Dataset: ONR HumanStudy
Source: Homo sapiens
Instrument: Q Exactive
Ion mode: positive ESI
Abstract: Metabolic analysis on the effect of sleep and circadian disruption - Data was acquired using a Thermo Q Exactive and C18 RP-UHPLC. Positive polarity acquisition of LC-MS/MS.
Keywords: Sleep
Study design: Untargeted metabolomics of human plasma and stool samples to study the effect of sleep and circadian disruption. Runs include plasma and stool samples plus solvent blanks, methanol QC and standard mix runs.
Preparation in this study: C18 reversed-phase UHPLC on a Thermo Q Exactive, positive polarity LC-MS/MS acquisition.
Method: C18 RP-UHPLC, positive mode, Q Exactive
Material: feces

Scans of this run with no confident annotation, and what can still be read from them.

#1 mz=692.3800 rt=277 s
67.0546 12 C5H7+
81.0707 9 C6H9+
83.0863 13 C6H11+
89.0595 16 C4H9O2+
93.0698 10 C7H9+
97.1012 32 C7H13+
107.0854 18 C8H11+
109.1012 12 C8H13+
125.0962 47
133.0860 12 C6H13O3+
133.1011 9 C10H13+
153.0909 13 C9H13O2+
171.1026 9 C9H15O3+
171.1378 74 C10H19O2+
172.1412 34
189.1148 37
227.1274 100 C12H19O4+
228.1308 15
245.1372 12 C12H21O5+
397.2207 9 C21H33O7+
415.2336 15 C21H35O8+
487.2529 24 C24H39O10+
Best ion formula, uncertain: C33H58NO14+. This scan alone may not settle the call.

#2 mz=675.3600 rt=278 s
55.0547 15 C4H7+
67.0546 19 C5H7+
81.0699 18 C6H9+
83.0855 19 C6H11+
93.0699 13 C7H9+
95.0489 14 C6H7O+
97.1012 44 C7H13+
107.0853 26 C8H11+
123.0804 14
125.0961 60
133.1013 18 C10H13+
135.0803 14
153.0907 18 C9H13O2+
161.0961 14 C11H13O+
171.1037 16
179.1092 14
189.1119 49 C9H17O4+
227.1276 100 C12H19O4+
228.1316 14
397.2214 14 C21H33O7+
415.2323 15 C21H35O8+
487.2534 18 C24H39O10+
Best ion formula, uncertain: C33H55O14+. This ion alone may not settle the call.

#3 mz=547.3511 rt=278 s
55.0547 19 C4H7+
67.0545 12 C5H7+
79.0543 14 C6H7+
81.0699 15 C6H9+
83.0855 21 C6H11+
95.0854 11 C7H11+
97.1011 66 C7H13+
107.0854 27 C8H11+
109.1011 9 C8H13+
125.0961 100
126.0995 9
143.1067 20 C8H15O2+
153.0909 13 C9H13O2+
171.1016 12 C9H15O3+
189.1122 64 C9H17O4+
217.1430 15 C11H21O4+
227.1275 27 C12H19O4+
245.1377 23 C12H21O5+
359.2425 17 C19H35O6+
369.2265 21 C20H33O6+
387.2374 40 C20H35O7+
388.2400 10
Best ion formula, uncertain: C28H51O10+. This ion alone may not settle the call.

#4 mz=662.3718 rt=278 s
81.0699 11 C6H9+
83.0856 18 C6H11+
93.0708 10 C7H9+
97.1011 25 C7H13+
107.0855 19 C8H11+
109.1011 11 C8H13+
111.0804 11 C7H11O+
121.1011 12
125.0961 39
133.1011 14 C10H13+
151.1116 13 C10H15O+
163.1117 14 C11H15O+
175.0965 10 C8H15O4+
189.1122 33 C9H17O4+
213.1119 35 C11H17O4+
227.1275 100 C12H19O4+
228.1310 10
245.1379 24 C12H21O5+
253.1431 11 C14H21O4+
401.2159 14 C20H33O8+
415.2330 14 C21H35O8+
457.2427 12 C23H37O9+
Best ion formula, uncertain: C32H56NO13+.

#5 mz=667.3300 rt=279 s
81.0707 26 C6H9+
83.0863 32 C6H11+
93.0705 26 C7H9+
97.1012 40 C7H13+
99.0448 27 C5H7O2+
107.0854 43 C8H11+
109.1025 29 C8H13+
119.0869 25 C9H11+
121.1027 28
123.0817 25
125.0962 87
133.1026 25 C10H13+
135.0820 25
153.0927 30
189.1148 48
211.0942 48
213.1116 33
227.1312 63
245.1410 25
267.1195 100
423.2070 25
479.2338 25
Best ion formula, uncertain: C32H52NaO13+. This ion alone may not settle the call.

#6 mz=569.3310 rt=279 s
55.0546 20 C4H7+
81.0698 18 C6H9+
83.0855 39 C6H11+
93.0699 18 C7H9+
95.0854 18 C7H11+
97.1012 54 C7H13+
107.0854 34 C8H11+
109.1024 17 C8H13+
111.0803 22 C7H11O+
123.0805 19
125.0961 88
139.0754 19 C8H11O2+
153.0929 26
175.0987 15
183.1006 16
189.1122 55 C9H17O4+
213.1119 23
227.1275 58
381.2260 16
383.2053 19
409.2274 20
569.3300 100 C28H50NaO10+ precursor
Best ion formula, uncertain: C28H50NaO10+.

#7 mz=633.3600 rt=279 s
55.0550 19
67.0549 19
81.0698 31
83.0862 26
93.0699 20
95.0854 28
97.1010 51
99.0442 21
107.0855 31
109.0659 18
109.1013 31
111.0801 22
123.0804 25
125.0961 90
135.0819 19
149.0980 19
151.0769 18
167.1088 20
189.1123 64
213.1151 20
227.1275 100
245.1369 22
Small ions: 97.1010 C7H13+, 83.0862 C6H11+, 67.0549 C5H7+, 55.0550 C4H7+.

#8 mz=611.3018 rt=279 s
55.0547 3 C4H7+
83.0855 10 C6H11+
93.0696 3 C7H9+
97.1011 11 C7H13+
107.0855 4 C8H11+
111.0806 6 C7H11O+
125.0960 19
153.0931 3
157.0879 3
171.1014 3 C9H15O3+
175.0966 5 C8H15O4+
189.1122 11 C9H17O4+
197.0784 20 C8H14NaO4+
211.0940 40 C9H16NaO4+
212.1006 4
213.1118 11
227.1274 20
423.1981 31
424.2006 8
437.2144 15
438.2180 4
611.3024 100 C29H48NaO12+ precursor
Best ion formula, uncertain: C29H48NaO12+.

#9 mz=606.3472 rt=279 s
83.0855 29 C6H11+
97.1011 36 C7H13+
107.0854 9 C8H11+
111.0804 15 C7H11O+
125.0961 52
139.0755 9 C8H11O2+
153.0909 15 C9H13O2+
157.0858 12 C8H13O3+
171.1014 13 C9H15O3+
175.0964 24 C8H15O4+
189.1121 48 C9H17O4+
213.1120 46 C11H17O4+
227.1275 100 C12H19O4+
228.1307 15
245.1375 13 C12H21O5+
383.2059 31 C20H31O7+
397.2216 16 C21H33O7+
401.2166 39 C20H33O8+
402.2199 9
415.2320 19 C21H35O8+
553.3002 9 C29H45O10+ loss of 2 H2O + NH3
571.3104 9 C29H47O11+ loss of H2O + NH3
Best ion formula, uncertain: C29H52NO12+.

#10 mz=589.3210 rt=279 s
55.0546 14 C4H7+
67.0544 10 C5H7+
83.0855 42 C6H11+
97.1011 45 C7H13+
107.0854 13 C8H11+
111.0804 20 C7H11O+
125.0961 65
139.0754 14 C8H11O2+
153.0909 20 C9H13O2+
157.0857 13 C8H13O3+
171.1014 14 C9H15O3+
175.0965 26 C8H15O4+
189.1121 56 C9H17O4+
213.1120 44 C11H17O4+
227.1275 100 C12H19O4+
228.1305 15
245.1376 17 C12H21O5+
383.2060 24 C20H31O7+
397.2215 15 C21H33O7+
401.2167 34 C20H33O8+
415.2327 15 C21H35O8+
553.3001 8 C29H45O10+ loss of 2 H2O
Best ion formula, uncertain: C29H49O12+.

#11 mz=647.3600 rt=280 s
67.0545 17 C5H7+
81.0700 19 C6H9+
83.0857 15 C6H11+
93.0698 15 C7H9+
95.0856 16 C7H11+
97.1011 36 C7H13+
107.0854 30 C8H11+
109.1023 22 C8H13+
121.1011 12
123.0804 12
125.0962 54
133.1013 37 C10H13+
135.0808 12
151.1120 20 C10H15O+
153.0930 13
171.1378 37 C10H19O2+
189.1121 41 C9H17O4+
227.1276 100 C12H19O4+
228.1313 16
245.1386 22 C12H21O5+
253.1435 16 C14H21O4+
441.2498 15 C23H37O8+
Best ion formula, uncertain: C32H55O13+.

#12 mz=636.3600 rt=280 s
55.0550 20 C4H7+
67.0550 17 C5H7+
81.0700 25 C6H9+
83.0856 23 C6H11+
93.0708 16 C7H9+
95.0863 22 C7H11+
97.1011 56 C7H13+
107.0854 33 C8H11+
109.0660 16 C7H9O+
109.1023 22 C8H13+
111.0815 16 C7H11O+
121.1025 18
123.0804 34
125.0962 86
133.1028 17 C10H13+
149.0978 16
151.0769 19 C9H11O2+
153.0931 15
189.1121 64 C9H17O4+
227.1274 100 C12H19O4+
245.1416 23
415.2405 16
Best ion formula, uncertain: C30H54NO13+. This scan alone may not settle the call.

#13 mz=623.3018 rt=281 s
55.0546 3
79.0542 4 C6H7+
81.0699 5 C6H9+
83.0855 4 C6H11+
95.0854 5 C7H11+
97.1011 13 C7H13+
107.0855 5 C8H11+
123.0805 12
125.0961 20
141.0910 3 C8H13O2+
153.0910 3 C9H13O2+
171.1020 4 C9H15O3+
189.1123 11 C9H17O4+
209.0784 82 C9H14NaO4+
210.0818 9
211.0941 28 C9H16NaO4+
227.1275 19
435.1985 25
436.2017 7
437.2138 20
438.2184 5
623.3026 100 C30H48NaO12+ precursor
Best ion formula, uncertain: C30H48NaO12+.

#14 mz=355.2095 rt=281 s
67.0544 5 C5H7+
71.0857 6 C5H11+
81.0700 10 C6H9+
83.0855 6 C6H11+
93.0697 8 C7H9+
95.0854 13 C7H11+
97.1012 5 C7H13+
99.0439 5 C5H7O2+
99.0803 9 C6H11O+
107.0854 9 C8H11+
109.0646 5 C7H9O+
109.1012 9 C8H13+
111.0803 9 C7H11O+
119.0856 5 C9H11+
121.1011 8
123.0805 6
125.0977 8
133.1009 5 C10H13+
149.0961 5 C10H13O+
163.1123 4 C11H15O+
167.1066 6 C10H15O2+
355.2088 100 C19H31O6+ precursor
C19H31O6+; most likely C19H30O6 as [M+H]+. No structure assigned. This scan alone may not settle the call.

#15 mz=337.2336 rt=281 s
71.0864 10 C5H11+
81.0699 10 C6H9+
93.0699 9 C7H9+
95.0854 11 C7H11+
97.0647 5 C6H9O+
99.0804 11 C6H11O+
107.0854 9 C8H11+
109.0648 19 C7H9O+
109.1012 7 C8H13+
119.0870 7 C9H11+
121.1012 6
123.0804 7
125.0961 9
133.1030 6
137.0598 31 C8H9O2+
145.1030 6
149.0960 7 C10H13O+
167.1074 6 C10H15O2+
209.1202 5
303.1631 12
321.1744 13
337.2336 100 C20H33O4+ precursor
Best ion formula, uncertain: C20H33O4+. This scan alone may not settle the call.

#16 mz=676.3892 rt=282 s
67.0546 22 C5H7+
81.0700 23 C6H9+
83.0857 16 C6H11+
93.0697 18 C7H9+
95.0854 18 C7H11+
97.1011 41 C7H13+
99.0441 16 C5H7O2+
107.0855 26 C8H11+
109.1011 17 C8H13+
121.1010 17
123.0819 17
125.0961 56
135.1186 19
153.0930 18
163.1115 25 C11H15O+
189.1122 40 C9H17O4+
191.1067 17 C12H15O2+
227.1276 100 C12H19O4+
228.1345 17
245.1416 17
265.1433 18 C15H21O4+
453.2456 16 C24H37O8+
Best ion formula, uncertain: C33H58NO13+. This scan alone may not settle the call.

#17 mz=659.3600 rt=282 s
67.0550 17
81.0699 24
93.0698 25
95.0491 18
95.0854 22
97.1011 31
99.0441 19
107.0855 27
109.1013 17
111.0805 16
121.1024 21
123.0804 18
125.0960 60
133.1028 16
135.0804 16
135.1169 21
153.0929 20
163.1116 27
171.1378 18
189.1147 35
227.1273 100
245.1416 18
Small ions: 97.1011 C7H13+, 67.0550 C5H7+.

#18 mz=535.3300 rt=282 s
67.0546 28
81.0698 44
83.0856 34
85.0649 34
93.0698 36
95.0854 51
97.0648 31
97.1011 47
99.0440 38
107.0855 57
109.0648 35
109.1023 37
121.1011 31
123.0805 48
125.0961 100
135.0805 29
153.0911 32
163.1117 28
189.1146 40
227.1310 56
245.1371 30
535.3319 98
Small ions: 109.1023 C8H13+, 97.1011 C7H13+, 83.0856 C6H11+, 67.0546 C5H7+.

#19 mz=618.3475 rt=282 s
81.0699 14 C6H9+
83.0855 8 C6H11+
95.0854 15 C7H11+
97.1011 26 C7H13+
107.0854 10 C8H11+
123.0804 47
125.0961 48
141.0909 14 C8H13O2+
151.0753 8 C9H11O2+
153.0909 21 C9H13O2+
171.1016 10 C9H15O3+
187.0965 14 C9H15O4+
189.1121 46 C9H17O4+
227.1275 100 C12H19O4+
228.1308 14
245.1376 9 C12H21O5+
397.2216 26 C21H33O7+
413.2165 41 C21H33O8+
414.2201 12
415.2316 8 C21H35O8+
583.3101 20 C30H47O11+ loss of H2O + NH3
584.3138 9
Best ion formula, uncertain: C30H52NO12+. This ion alone may not settle the call.

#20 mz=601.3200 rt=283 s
79.0543 13 C6H7+
81.0699 23 C6H9+
83.0855 14 C6H11+
95.0854 25 C7H11+
97.1011 39 C7H13+
107.0855 20 C8H11+
109.1011 12 C8H13+
123.0804 59
125.0961 68
135.0804 12
141.0910 18 C8H13O2+
151.0751 13 C9H11O2+
153.0909 30 C9H13O2+
171.1015 12 C9H15O3+
187.0963 19 C9H15O4+
189.1122 53 C9H17O4+
227.1275 100 C12H19O4+
228.1344 15
245.1378 13 C12H21O5+
397.2221 26 C21H33O7+
413.2166 36 C21H33O8+
583.3087 14 C30H47O11+ loss of H2O
C30H49O12+; most likely C30H48O12 as [M+H]+. No structure assigned. This scan alone may not settle the call.

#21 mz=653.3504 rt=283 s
81.0698 26 C6H9+
93.0706 22 C7H9+
95.0501 20 C6H7O+
95.0854 26 C7H11+
97.1010 32 C7H13+
99.0450 16 C5H7O2+
107.0854 31 C8H11+
109.0659 21 C7H9O+
109.1024 20 C8H13+
111.0814 16 C7H11O+
121.1028 20
123.0820 21
125.0960 56
153.0929 16
163.1136 17
165.0928 16
167.1092 20
189.1148 23
227.1273 45
267.1195 48
465.2451 31
653.3489 100 C32H54NaO12+ precursor
C32H54NaO12+; most likely C32H54O12 as [M+Na]+. No structure assigned. This ion alone may not settle the call.

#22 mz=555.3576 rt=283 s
55.0546 17 C4H7+
67.0544 20 C5H7+
79.0543 15 C6H7+
81.0698 24 C6H9+
83.0855 21 C6H11+
93.0698 19 C7H9+
95.0854 24 C7H11+
97.1011 51 C7H13+
107.0855 36 C8H11+
109.1011 26 C8H13+
121.1012 15
123.0804 19
125.0961 100
135.0804 15
143.1065 20 C8H15O2+
151.1117 15 C10H15O+
153.0909 24 C9H13O2+
189.1121 70 C9H17O4+
227.1273 66 C12H19O4+
245.1374 17 C12H21O5+
293.2101 24 C18H29O3+
369.2263 17 C20H33O6+
Best ion formula, uncertain: C30H51O9+. This ion alone may not settle the call.
